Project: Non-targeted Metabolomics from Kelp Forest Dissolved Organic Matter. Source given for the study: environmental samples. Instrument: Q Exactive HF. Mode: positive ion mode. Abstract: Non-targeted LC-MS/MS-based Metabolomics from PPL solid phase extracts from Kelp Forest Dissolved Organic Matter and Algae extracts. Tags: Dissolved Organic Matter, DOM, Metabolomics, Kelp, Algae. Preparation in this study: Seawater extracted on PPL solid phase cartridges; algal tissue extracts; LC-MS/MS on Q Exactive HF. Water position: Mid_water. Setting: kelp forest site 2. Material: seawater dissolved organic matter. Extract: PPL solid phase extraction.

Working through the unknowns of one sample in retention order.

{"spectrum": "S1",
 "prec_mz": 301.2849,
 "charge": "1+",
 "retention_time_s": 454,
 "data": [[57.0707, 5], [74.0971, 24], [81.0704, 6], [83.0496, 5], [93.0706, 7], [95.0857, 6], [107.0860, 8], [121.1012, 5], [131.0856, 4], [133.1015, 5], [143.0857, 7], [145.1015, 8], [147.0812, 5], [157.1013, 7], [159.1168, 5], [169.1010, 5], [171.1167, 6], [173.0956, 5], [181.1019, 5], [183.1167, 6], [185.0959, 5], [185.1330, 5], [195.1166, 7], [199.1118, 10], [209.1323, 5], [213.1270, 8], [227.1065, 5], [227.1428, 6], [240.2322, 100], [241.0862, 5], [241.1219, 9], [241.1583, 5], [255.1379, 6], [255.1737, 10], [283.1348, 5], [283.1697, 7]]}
Likely formula C17H36N2O2 ([M+H]+, ion C17H37N2O2+). Estimated probability 0.80.
Fragment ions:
  57.0707 C4H9+
  74.0971 C4H12N+
  81.0704 C6H9+
  83.0496 C5H7O+
  93.0706 C7H9+
  95.0857 C7H11+
  107.0860 C8H11+
  121.1012 C9H13+
  131.0856 C10H11+
  133.1015 C10H13+
  145.1015 C11H13+
  159.1168 C12H15+
  240.2322 C15H30NO+ (loss of C2H7NO)
Ranked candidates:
  lauramidopropyl dimethylamine oxide, CCCCCCCCCCCC(=O)NCCC[N+](C)(C)[O-] as [M+H]+, p=30%
  3-(dodecanoylamino)propyl-hydroxy-dimethylazanium, CCCCCCCCCCCC(=O)NCCC[N+](C)(C)O as [M]+, p=6%
  other, p=64%

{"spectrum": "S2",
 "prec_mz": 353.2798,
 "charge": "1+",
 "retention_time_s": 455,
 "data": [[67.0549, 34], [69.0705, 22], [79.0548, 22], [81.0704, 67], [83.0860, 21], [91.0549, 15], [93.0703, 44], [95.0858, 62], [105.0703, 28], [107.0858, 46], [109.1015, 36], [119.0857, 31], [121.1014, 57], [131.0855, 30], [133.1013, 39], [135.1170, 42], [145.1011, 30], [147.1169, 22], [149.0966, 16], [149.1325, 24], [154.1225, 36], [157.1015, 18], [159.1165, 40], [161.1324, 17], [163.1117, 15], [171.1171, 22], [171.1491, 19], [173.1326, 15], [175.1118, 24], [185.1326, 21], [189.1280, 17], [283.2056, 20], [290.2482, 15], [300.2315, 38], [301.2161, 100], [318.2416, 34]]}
Small ions: 173.1326 C13H17+, 149.1325 C11H17+, 149.0966 C10H13O+, 147.1169 C11H15+, 145.1011 C11H13+, 135.1170 C10H15+, 133.1013 C10H13+, 131.0855 C10H11+, 121.1014 C9H13+, 119.0857 C9H11+, 109.1015 C8H13+, 107.0858 C8H11+, 105.0703 C8H9+, 95.0858 C7H11+, 93.0703 C7H9+, 91.0549 C7H7+, 83.0860 C6H11+, 81.0704 C6H9+, 79.0548 C6H7+, 69.0705 C5H9+. Commonly read as 91.0549 (benzyl or tropylium), though other structures fit. No confident formula. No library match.

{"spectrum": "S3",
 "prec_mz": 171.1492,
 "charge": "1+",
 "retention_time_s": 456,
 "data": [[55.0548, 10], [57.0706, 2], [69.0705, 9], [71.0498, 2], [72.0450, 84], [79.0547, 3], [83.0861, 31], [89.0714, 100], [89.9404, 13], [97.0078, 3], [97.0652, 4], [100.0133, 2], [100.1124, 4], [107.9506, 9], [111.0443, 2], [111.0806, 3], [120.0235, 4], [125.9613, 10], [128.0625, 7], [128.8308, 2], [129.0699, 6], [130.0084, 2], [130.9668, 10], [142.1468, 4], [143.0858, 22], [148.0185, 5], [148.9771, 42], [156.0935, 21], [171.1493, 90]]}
Tentatively 3-Cyclohexyl-1,1-dimethylurea, CN(C)C(=O)NC1CCCCC1 (C9H18N2O, [M+H]+). Estimated probability 0.54.
Fragment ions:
  55.0548 C4H7+
  69.0705 C5H9+
  72.0450 C3H6NO+ (loss of C6H13N)
  83.0861 C6H11+ (loss of C3H8N2O)
  89.0714 C3H9N2O+ (loss of C6H10)
  100.1124 C6H14N+ (loss of C3H5NO)
  171.1493 C9H19N2O+ (precursor)
Ranked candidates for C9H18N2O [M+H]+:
  3-Cyclohexyl-1,1-dimethylurea, CN(C)C(=O)NC1CCCCC1, p=54%
  other, p=46%

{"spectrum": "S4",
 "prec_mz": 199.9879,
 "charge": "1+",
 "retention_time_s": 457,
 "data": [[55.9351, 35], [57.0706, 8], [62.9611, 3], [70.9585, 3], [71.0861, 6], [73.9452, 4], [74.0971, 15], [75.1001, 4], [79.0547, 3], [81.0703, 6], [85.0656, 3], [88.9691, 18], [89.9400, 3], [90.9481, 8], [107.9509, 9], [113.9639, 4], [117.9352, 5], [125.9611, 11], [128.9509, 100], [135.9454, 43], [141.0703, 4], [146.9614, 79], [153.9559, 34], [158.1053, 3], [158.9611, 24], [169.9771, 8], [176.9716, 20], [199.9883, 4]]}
Likely inorganic or metal-containing ion. Estimated probability 0.80.

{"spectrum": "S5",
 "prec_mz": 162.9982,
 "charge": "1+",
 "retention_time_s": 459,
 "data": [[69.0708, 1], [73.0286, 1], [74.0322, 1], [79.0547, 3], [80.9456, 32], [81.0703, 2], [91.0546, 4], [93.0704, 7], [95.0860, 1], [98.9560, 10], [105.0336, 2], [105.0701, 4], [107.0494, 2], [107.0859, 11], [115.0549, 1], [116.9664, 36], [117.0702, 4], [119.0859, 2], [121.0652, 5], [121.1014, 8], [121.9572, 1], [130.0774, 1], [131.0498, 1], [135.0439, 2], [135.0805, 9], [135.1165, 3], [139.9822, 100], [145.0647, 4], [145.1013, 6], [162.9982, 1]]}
Likely inorganic or metal-containing ion. This scan alone may not settle the call. Estimated probability 0.78.

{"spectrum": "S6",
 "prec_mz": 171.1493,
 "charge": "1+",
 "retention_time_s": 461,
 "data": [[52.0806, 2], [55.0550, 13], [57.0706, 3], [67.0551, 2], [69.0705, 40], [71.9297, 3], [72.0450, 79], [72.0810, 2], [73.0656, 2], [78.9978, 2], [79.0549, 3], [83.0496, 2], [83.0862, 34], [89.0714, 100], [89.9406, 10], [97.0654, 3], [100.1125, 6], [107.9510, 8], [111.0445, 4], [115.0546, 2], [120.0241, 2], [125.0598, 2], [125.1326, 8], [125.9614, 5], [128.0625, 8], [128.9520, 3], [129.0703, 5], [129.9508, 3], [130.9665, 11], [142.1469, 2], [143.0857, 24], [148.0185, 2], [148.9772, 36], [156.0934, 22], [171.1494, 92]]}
Tentatively 3-Cyclohexyl-1,1-dimethylurea, CN(C)C(=O)NC1CCCCC1 (C9H18N2O, [M+H]+). Estimated probability 0.53.
Fragment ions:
  55.0550 C4H7+
  69.0705 C5H9+
  72.0450 C3H6NO+ (loss of C6H13N)
  83.0862 C6H11+ (loss of C3H8N2O)
  89.0714 C3H9N2O+ (loss of C6H10)
  100.1125 C6H14N+ (loss of C3H5NO)
  171.1494 C9H19N2O+ (precursor)
Ranked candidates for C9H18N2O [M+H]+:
  3-Cyclohexyl-1,1-dimethylurea, CN(C)C(=O)NC1CCCCC1, p=53%
  other, p=47%

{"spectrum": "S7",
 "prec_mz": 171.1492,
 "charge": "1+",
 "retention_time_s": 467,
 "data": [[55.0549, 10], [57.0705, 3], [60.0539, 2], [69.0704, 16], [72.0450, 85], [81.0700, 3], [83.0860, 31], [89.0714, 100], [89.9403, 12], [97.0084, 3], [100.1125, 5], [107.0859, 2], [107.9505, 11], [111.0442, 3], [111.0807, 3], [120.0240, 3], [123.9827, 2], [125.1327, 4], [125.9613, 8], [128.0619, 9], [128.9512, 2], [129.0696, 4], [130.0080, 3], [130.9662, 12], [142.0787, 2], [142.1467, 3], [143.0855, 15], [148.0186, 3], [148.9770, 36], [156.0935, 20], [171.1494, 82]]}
Likely formula C9H18N2O ([M+H]+, ion C9H19N2O+). Estimated probability 0.87.
Fragment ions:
  55.0549 C4H7+
  69.0704 C5H9+
  72.0450 C3H6NO+ (loss of C6H13N)
  83.0860 C6H11+ (loss of C3H8N2O)
  89.0714 C3H9N2O+ (loss of C6H10)
  100.1125 C6H14N+ (loss of C3H5NO)
  171.1494 C9H19N2O+ (precursor)
Ranked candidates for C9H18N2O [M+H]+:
  3-Cyclohexyl-1,1-dimethylurea, CN(C)C(=O)NC1CCCCC1, p=24%
  other, p=76%

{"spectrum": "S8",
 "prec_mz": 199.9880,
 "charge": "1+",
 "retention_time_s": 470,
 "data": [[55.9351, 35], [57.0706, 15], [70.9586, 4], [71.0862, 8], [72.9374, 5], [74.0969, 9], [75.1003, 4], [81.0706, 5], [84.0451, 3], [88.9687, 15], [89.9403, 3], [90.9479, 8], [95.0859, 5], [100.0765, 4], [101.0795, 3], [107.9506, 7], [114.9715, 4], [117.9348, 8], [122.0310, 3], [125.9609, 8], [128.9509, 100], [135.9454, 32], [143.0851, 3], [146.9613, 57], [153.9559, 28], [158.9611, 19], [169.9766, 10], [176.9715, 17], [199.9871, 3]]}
Likely inorganic or metal-containing ion. Estimated probability 0.80.

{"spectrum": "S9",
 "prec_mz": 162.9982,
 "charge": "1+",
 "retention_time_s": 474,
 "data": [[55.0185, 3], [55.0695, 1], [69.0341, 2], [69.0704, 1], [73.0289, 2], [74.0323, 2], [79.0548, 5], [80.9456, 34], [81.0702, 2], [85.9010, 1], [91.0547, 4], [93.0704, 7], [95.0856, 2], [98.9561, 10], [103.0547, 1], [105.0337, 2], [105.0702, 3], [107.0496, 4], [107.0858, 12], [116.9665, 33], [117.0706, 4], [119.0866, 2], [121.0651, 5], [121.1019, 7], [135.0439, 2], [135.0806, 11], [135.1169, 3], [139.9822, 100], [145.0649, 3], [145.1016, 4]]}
Likely inorganic or metal-containing ion. This scan alone may not settle the call. Estimated probability 0.78.

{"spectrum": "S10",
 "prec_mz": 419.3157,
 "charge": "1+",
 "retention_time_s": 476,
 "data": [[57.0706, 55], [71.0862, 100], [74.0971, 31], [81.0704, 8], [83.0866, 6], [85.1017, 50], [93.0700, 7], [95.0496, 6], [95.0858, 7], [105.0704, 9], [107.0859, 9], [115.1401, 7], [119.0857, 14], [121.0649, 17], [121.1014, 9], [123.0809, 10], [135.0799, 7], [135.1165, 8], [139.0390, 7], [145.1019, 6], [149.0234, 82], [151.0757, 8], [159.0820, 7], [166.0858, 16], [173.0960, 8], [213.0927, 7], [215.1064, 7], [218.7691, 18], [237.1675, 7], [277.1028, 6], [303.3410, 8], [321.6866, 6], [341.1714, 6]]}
Likely Diisononyl phthalate, CC(C)CCCCCCOC(=O)c1ccccc1C(=O)OCCCCCCC(C)C or a close isomer (C26H42O4, [M+H]+). Estimated probability 0.80.
Fragment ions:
  57.0706 C4H9+
  71.0862 C5H11+
  81.0704 C6H9+
  83.0866 C6H11+
  85.1017 C6H13+
  93.0700 C7H9+
  95.0496 C6H7O+
  95.0858 C7H11+
  105.0704 C8H9+
  107.0859 C8H11+
  119.0857 C9H11+
  121.0649 C8H9O+
  121.1014 C9H13+
  123.0809 C8H11O+
  135.0799 C9H11O+
  135.1165 C10H15+
  139.0390 C7H7O3+
  145.1019 C11H13+
  149.0234 C8H5O3+
  151.0757 C9H11O2+
  173.0960 C12H13O+
  215.1064 C14H15O2+
Ranked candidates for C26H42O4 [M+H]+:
  Maxacalcitol, C=C1C(=CC=C2CCCC3(C)C2CCC3C(C)OCCC(C)(C)O)CC(O)CC1O, p=30%
  Diisononyl phthalate, CC(C)CCCCCCOC(=O)c1ccccc1C(=O)OCCCCCCC(C)C, p=25%
  Dinonyl phthalate, CCCCCCCCCOC(=O)c1ccccc1C(=O)OCCCCCCCCC, p=6%
  Bis(3,5,5-trimethylhexyl) phthalate, CC(CCOC(=O)c1ccccc1C(=O)OCCC(C)CC(C)(C)C)CC(C)(C)C, p=5%
  Octyl decyl phthalate, CCCCCCCCCCOC(=O)c1ccccc1C(=O)OCCCCCCCC, p=4%
  other, p=30%

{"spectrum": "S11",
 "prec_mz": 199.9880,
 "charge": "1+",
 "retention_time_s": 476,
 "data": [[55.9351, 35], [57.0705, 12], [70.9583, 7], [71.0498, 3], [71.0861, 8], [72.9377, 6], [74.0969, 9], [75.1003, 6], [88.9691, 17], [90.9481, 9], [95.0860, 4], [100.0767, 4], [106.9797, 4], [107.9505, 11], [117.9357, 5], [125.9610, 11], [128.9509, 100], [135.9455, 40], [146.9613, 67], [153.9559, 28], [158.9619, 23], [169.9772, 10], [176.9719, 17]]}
Likely inorganic or metal-containing ion. Estimated probability 0.80.

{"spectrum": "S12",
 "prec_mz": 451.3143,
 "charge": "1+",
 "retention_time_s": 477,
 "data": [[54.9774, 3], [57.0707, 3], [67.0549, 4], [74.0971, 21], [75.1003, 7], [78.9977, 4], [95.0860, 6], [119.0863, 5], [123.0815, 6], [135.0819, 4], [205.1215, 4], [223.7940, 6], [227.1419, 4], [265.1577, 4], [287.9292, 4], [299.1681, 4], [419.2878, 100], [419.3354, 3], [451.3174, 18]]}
Small ions: 95.0860 C7H11+, 74.0971 C4H12N+. No confident formula. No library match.

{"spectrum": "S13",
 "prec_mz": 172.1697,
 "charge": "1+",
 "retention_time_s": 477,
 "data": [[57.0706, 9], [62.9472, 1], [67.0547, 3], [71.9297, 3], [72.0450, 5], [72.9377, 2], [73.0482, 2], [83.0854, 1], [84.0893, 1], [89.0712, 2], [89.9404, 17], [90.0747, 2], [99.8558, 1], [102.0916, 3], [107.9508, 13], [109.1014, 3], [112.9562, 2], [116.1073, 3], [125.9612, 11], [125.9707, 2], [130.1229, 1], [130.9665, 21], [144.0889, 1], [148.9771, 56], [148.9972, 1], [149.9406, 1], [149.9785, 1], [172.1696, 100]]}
Ion formula probably C10H22NO+. Some main peaks are unassigned, so the spectrum may be mixed.

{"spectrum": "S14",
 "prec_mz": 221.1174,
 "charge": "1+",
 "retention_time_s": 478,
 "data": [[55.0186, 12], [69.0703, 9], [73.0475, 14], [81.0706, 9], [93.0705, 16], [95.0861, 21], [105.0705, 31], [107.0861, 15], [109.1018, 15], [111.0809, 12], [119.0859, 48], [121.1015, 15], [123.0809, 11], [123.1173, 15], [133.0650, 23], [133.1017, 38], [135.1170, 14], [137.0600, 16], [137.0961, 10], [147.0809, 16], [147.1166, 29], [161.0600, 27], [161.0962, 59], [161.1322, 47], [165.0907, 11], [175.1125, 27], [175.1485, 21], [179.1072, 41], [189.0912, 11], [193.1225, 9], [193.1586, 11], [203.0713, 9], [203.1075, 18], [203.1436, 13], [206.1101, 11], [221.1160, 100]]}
Neutral losses: C2H2O to 179.1072, CH2O2 to 175.1125, C2H4O2 to 161.0962, C2H2O3 to 147.1166. Small ions: 161.0962 C11H13O+, 137.0961 C9H13O+, 137.0600 C8H9O2+, 135.1170 C10H15+, 133.1017 C10H13+, 123.1173 C9H15+, 123.0809 C8H11O+, 121.1015 C9H13+, 119.0859 C9H11+, 111.0809 C7H11O+, 109.1018 C8H13+, 107.0861 C8H11+, 105.0705 C8H9+, 95.0861 C7H11+, 93.0705 C7H9+, 81.0706 C6H9+, 69.0703 C5H9+. No confident formula. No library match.

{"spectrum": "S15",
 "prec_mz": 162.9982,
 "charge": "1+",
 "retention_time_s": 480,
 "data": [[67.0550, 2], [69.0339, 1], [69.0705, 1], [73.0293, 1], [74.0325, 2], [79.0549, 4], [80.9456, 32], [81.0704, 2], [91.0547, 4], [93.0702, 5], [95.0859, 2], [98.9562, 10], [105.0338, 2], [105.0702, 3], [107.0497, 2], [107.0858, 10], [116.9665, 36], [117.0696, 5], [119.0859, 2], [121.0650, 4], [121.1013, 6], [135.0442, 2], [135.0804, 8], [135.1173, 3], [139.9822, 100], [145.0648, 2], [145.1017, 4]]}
Likely inorganic or metal-containing ion. Estimated probability 0.80.
